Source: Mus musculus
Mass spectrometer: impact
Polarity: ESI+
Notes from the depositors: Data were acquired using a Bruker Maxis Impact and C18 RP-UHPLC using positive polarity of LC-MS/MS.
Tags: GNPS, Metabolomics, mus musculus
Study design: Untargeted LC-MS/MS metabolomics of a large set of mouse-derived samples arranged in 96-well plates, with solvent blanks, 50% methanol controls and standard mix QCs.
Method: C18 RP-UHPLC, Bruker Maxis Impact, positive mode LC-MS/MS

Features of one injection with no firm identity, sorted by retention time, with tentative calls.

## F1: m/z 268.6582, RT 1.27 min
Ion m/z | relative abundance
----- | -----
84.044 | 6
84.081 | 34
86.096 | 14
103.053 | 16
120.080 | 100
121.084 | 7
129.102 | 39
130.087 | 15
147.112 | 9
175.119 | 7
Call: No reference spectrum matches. Formula: undetermined.

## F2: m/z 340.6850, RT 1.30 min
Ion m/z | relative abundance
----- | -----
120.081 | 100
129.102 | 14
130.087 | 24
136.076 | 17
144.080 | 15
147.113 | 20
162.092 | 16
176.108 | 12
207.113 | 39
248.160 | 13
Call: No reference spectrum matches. Formula: undetermined.

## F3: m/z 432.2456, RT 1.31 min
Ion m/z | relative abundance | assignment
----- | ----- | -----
86.097 | 100 | C5H12N+
120.080 | 71 | 
132.102 | 57 | C6H14NO2+
140.070 | 80 | C7H10NO2+
145.097 | 40 | C6H13N2O2+
147.076 | 53 | C5H11N2O3+
173.127 | 51 | 
184.109 | 60 | C8H14N3O2+
185.092 | 51 | C8H13N2O3+
187.110 | 45 | 
Call: C18H34N5O7+; most likely C18H33N5O7 as [M+H]+. No structure assigned. A better scan would help confirm this.
Possible structures for C18H33N5O7 [M+H]+ (probability): CC(C)CC(NC(=O)C(C)NC(=O)C(NC(=O)C(N)CCC(N)=O)C(C)O)C(=O)O (in silico): 0.06; CCC(C)C(NC(=O)C(C)NC(=O)C(NC(=O)C(N)CCC(N)=O)C(C)O)C(=O)O (in silico): 0.04; other: 0.90

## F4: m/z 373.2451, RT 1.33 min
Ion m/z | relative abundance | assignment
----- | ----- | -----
84.045 | 11 | C4H6NO+
86.096 | 55 | C5H12N+
101.071 | 5 | C4H9N2O+
130.050 | 95 | C5H8NO3+
131.052 | 5 | 
136.075 | 7 | 
147.076 | 100 | C5H11N2O3+
199.181 | 32 | C11H23N2O+
243.136 | 7 | 
260.161 | 20 | C11H22N3O4+
Call: [M+H]+ of C17H32N4O5; a weak lead is Ile-Ile-Gln, CCC(C)C(N)C(=O)NC(C(=O)NC(CCC(N)=O)C(=O)O)C(C)CC or something close to it.
Possible structures for C17H32N4O5 [M+H]+ (probability): Leu-Leu-Gln, CC(C)CC(N)C(=O)NC(CC(C)C)C(=O)NC(CCC(N)=O)C(=O)O: 0.12; Ile-Ile-Gln, CCC(C)C(N)C(=O)NC(C(=O)NC(CCC(N)=O)C(=O)O)C(C)CC: 0.09; Leu-Ile-Gln, CCC(C)C(NC(=O)C(N)CC(C)C)C(=O)NC(CCC(N)=O)C(=O)O: 0.08; Ile-Leu-Gln, CCC(C)C(N)C(=O)NC(CC(C)C)C(=O)NC(CCC(N)=O)C(=O)O: 0.07; other: 0.64

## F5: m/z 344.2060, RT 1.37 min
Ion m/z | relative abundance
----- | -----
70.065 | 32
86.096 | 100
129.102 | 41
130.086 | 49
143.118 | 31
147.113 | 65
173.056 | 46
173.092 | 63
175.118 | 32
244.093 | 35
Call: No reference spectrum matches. Formula: undetermined. By mass alone: 86.096 C5H12N+, 70.065 C4H8N+. Often a marker: 86.096 (leucine or isoleucine immonium), 70.065 (proline immonium); isomers are possible.

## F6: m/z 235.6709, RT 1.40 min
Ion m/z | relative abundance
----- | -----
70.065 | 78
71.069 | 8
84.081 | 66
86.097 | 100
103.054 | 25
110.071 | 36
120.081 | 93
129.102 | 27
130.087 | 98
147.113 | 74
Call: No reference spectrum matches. Formula: undetermined.

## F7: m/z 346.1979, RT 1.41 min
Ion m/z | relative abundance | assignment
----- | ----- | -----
72.081 | 35 | C4H10N+
84.044 | 20 | C4H6NO+
86.096 | 29 | C5H12N+
102.054 | 39 | C4H8NO2+
118.086 | 29 | C5H12NO2+
129.102 | 26 | 
147.112 | 14 | 
183.112 | 100 | C9H15N2O2+
201.123 | 71 | C9H17N2O3+
229.119 | 81 | C10H17N2O4+
Call: [M+H]+ of C15H27N3O6; a weak lead is Glu-Val-Val, CC(C)C(NC(=O)C(NC(=O)C(N)CCC(=O)O)C(C)C)C(=O)O or something close to it.
Possible structures for C15H27N3O6 [M+H]+ (probability): Glu-Val-Val, CC(C)C(NC(=O)C(NC(=O)C(N)CCC(=O)O)C(C)C)C(=O)O: 0.37; other: 0.63

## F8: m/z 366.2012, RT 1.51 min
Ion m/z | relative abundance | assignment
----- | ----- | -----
84.044 | 53 | C4H6NO+
86.096 | 45 | C5H12N+
129.102 | 46 | 
130.086 | 89 | 
136.076 | 76 | 
147.113 | 100 | 
167.082 | 51 | C8H11N2O2+
212.104 | 73 | C9H14N3O3+
240.098 | 48 | C10H14N3O4+
246.181 | 43 | C11H24N3O3+
Call: C18H28N3O5+; most likely C18H27N3O5 as [M+H]+. No structure assigned.

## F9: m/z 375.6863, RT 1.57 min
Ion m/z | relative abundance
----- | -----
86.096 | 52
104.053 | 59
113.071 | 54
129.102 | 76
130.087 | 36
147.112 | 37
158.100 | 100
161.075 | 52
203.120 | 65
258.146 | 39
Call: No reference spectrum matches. Formula: undetermined. By mass alone: 86.096 C5H12N+. Often a marker: 86.096 (leucine or isoleucine immonium); isomers are possible.

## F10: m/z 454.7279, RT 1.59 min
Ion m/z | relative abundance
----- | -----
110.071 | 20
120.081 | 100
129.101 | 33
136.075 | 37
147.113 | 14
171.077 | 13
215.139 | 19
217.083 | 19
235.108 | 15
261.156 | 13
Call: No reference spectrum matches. Formula: undetermined.

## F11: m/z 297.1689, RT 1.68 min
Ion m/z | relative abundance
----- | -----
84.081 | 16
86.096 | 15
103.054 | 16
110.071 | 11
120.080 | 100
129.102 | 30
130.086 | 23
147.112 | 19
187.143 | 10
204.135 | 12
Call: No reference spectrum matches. Formula: undetermined. By mass alone: 86.096 C5H12N+, 84.081 C5H10N+. Often a marker: 84.081 (lysine or pipecolate immonium); isomers are possible.

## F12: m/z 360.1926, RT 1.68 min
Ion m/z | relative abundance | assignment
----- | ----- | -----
84.081 | 9 | C5H10N+
86.096 | 12 | C5H12N+
104.053 | 12 | 
118.086 | 16 | C5H12NO2+
129.102 | 100 | 
136.076 | 10 | 
147.114 | 13 | 
157.098 | 11 | C7H13N2O2+
159.113 | 11 | C7H15N2O2+
205.120 | 13 | C8H17N2O4+
Call: Tentative composition C19H26N3O4+. Another ion of the same compound would help confirm this.

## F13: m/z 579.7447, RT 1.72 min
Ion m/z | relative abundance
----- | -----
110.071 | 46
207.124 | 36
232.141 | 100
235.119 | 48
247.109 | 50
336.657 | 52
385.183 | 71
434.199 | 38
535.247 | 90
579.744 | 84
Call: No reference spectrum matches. Formula: undetermined.

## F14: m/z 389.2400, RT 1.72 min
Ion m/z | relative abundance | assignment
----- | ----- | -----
72.081 | 13 | C4H10N+
86.096 | 34 | C5H12N+
110.071 | 21 | C5H8N3+
130.049 | 14 | C5H8NO3+
132.102 | 24 | C6H14NO2+
136.075 | 18 | 
143.118 | 100 | C7H15N2O+
171.112 | 23 | C8H15N2O2+
198.113 | 23 | C10H16NO3+
219.134 | 12 | C9H19N2O4+
Call: Tentative composition C17H33N4O6+.

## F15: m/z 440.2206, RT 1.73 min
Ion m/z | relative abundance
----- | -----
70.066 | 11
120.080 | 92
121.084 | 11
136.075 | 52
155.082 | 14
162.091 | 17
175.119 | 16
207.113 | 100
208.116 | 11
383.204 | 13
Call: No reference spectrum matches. Formula: undetermined. By mass alone: 70.066 C4H8N+.
